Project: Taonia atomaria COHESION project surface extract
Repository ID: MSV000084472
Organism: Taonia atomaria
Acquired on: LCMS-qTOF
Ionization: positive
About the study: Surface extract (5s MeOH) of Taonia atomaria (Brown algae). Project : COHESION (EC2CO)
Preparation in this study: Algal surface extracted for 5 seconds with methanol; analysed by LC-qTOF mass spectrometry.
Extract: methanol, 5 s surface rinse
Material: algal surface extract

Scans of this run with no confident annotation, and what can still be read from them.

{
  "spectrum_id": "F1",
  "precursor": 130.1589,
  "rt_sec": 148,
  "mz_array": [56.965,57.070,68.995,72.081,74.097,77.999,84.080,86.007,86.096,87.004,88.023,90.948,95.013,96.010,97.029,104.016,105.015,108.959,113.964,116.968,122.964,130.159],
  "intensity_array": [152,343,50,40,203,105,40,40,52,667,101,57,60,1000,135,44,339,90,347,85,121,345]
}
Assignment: Composition C8H20N+; not identified further. Much of the strong signal is not assigned to this ion.

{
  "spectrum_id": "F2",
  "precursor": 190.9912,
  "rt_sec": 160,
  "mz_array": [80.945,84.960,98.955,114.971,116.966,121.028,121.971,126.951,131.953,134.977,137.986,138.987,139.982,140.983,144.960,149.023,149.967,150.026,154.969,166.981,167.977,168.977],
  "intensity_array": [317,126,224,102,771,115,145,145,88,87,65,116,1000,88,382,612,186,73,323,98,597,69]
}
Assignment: Reads as inorganic or metal-containing ion. (p = 0.80)

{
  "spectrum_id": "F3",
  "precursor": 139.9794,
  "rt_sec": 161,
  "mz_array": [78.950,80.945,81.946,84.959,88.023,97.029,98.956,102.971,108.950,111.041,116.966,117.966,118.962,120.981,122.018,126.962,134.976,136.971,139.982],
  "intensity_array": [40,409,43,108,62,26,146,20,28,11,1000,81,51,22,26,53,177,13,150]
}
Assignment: Reads as inorganic or metal-containing ion. (p = 0.80)

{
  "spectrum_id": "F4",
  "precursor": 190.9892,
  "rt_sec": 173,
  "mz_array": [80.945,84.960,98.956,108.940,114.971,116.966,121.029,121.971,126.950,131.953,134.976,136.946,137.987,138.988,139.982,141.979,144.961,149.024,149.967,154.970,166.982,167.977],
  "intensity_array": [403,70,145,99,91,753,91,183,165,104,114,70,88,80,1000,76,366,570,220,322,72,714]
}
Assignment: Reads as inorganic or metal-containing ion. (p = 0.80)

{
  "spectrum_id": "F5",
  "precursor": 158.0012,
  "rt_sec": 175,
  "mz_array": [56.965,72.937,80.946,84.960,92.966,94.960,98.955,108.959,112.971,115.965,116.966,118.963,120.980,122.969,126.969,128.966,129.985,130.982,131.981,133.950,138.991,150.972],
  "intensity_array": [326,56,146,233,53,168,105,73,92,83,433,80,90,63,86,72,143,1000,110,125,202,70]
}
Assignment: Reads as inorganic or metal-containing ion. (p = 0.80)

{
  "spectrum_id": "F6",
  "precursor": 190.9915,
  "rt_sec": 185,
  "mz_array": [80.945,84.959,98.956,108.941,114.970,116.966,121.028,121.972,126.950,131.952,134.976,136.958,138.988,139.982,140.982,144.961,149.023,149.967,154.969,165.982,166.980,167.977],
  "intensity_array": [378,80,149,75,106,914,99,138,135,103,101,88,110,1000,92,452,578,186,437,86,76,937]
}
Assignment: Likely calcium adduct ion: CaC4H9NO3S+. (p = 0.61)

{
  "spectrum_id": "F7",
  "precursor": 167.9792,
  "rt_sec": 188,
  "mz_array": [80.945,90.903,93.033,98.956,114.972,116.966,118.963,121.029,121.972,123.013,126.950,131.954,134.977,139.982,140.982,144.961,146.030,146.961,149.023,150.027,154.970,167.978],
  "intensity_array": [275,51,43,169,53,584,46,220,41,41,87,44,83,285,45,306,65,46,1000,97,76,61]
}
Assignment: Reads as inorganic or metal-containing ion. (p = 0.80)

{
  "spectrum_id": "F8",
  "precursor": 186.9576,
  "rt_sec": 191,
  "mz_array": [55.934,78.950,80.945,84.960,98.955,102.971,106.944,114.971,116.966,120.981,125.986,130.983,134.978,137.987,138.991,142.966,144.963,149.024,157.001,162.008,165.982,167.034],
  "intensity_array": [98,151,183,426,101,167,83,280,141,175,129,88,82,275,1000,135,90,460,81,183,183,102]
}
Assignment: Reads as inorganic or metal-containing ion. (p = 0.80)

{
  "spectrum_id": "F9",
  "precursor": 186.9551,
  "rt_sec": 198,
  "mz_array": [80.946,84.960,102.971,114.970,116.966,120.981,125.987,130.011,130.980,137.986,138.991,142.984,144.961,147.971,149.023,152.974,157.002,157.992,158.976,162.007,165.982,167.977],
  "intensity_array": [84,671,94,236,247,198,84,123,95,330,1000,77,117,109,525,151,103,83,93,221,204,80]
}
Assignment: Reads as inorganic or metal-containing ion. (p = 0.80)

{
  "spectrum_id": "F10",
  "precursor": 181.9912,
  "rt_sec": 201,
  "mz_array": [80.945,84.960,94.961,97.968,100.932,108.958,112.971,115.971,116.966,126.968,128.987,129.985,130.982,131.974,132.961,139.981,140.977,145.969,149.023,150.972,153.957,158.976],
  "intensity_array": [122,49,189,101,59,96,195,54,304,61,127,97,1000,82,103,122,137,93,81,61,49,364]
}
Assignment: Reads as inorganic or metal-containing ion. (p = 0.80)

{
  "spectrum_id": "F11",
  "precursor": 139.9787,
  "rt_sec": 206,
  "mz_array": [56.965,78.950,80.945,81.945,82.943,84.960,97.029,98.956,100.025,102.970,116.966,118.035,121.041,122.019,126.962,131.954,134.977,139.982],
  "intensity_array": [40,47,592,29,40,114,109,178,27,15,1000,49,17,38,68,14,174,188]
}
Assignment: Reads as inorganic or metal-containing ion. (p = 0.80)

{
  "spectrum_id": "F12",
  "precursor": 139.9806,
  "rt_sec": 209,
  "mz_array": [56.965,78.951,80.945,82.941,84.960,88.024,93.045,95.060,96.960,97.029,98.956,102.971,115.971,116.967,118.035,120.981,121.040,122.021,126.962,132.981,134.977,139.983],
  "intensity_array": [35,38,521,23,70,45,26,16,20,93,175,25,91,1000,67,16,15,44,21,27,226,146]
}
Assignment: Reads as inorganic or metal-containing ion. (p = 0.80)

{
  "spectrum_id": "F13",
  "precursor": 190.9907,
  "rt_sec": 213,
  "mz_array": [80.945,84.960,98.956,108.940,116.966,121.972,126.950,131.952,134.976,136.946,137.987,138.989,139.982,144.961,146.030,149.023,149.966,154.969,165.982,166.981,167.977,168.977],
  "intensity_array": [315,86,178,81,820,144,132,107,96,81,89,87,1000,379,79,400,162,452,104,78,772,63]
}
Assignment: Reads as inorganic or metal-containing ion. (p = 0.80)

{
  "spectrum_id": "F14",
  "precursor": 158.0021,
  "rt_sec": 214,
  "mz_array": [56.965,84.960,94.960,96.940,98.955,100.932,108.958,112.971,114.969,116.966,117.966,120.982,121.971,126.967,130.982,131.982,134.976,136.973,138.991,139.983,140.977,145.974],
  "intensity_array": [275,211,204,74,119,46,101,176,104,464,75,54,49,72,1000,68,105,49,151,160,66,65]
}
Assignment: Reads as inorganic or metal-containing ion. (p = 0.80)

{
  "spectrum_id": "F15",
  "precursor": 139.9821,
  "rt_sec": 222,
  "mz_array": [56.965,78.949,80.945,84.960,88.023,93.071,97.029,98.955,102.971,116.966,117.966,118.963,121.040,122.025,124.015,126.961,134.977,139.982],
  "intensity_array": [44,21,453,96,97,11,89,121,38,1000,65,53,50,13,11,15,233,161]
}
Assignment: Reads as inorganic or metal-containing ion. (p = 0.80)

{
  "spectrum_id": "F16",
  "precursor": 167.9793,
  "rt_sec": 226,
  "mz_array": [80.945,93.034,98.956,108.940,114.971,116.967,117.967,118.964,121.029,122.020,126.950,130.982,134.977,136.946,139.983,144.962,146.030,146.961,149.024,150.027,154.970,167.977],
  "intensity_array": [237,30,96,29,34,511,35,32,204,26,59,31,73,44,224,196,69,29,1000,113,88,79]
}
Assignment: Reads as inorganic or metal-containing ion. (p = 0.80)

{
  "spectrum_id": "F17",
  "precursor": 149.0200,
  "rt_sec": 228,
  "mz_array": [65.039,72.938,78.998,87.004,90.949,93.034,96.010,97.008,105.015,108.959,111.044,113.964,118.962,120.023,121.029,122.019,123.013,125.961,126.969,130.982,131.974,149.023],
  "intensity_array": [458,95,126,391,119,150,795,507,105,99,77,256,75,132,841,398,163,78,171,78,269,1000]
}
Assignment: By mass alone: 93.034 C6H5O+, 65.039 C5H5+.

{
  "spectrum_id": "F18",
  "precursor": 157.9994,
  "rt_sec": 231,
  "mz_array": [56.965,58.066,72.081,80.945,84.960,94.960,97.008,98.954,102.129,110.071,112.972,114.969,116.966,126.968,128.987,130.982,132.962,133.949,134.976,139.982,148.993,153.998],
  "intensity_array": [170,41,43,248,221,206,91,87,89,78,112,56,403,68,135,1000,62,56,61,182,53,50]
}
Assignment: Reads as inorganic or metal-containing ion. (p = 0.80)

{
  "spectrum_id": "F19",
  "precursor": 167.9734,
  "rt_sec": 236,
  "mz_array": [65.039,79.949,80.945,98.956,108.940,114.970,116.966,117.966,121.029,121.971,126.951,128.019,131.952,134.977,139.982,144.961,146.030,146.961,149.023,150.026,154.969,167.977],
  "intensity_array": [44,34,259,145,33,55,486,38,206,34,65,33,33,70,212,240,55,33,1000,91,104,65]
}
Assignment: Reads as inorganic or metal-containing ion. A better scan would help confirm this. (p = 0.62)

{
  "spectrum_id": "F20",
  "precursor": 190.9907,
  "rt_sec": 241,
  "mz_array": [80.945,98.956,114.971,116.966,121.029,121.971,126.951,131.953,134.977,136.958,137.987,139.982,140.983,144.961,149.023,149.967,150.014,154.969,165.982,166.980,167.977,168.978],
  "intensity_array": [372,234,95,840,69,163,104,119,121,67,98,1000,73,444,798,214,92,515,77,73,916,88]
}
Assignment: Likely calcium adduct ion: CaC4H9NO3S+. (p = 0.61)

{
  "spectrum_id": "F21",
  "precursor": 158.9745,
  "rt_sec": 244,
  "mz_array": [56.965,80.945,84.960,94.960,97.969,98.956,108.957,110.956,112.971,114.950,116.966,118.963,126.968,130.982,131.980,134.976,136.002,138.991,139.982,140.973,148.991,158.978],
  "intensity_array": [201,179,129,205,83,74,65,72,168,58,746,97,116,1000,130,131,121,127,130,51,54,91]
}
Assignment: Reads as inorganic or metal-containing ion. (p = 0.80)

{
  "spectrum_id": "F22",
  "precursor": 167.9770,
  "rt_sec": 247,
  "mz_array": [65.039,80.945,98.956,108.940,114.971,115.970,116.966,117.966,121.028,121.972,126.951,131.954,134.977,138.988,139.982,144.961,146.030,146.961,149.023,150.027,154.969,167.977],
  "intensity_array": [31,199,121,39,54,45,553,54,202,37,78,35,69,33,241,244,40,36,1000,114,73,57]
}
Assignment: Reads as inorganic or metal-containing ion. A better scan would help confirm this. (p = 0.64)
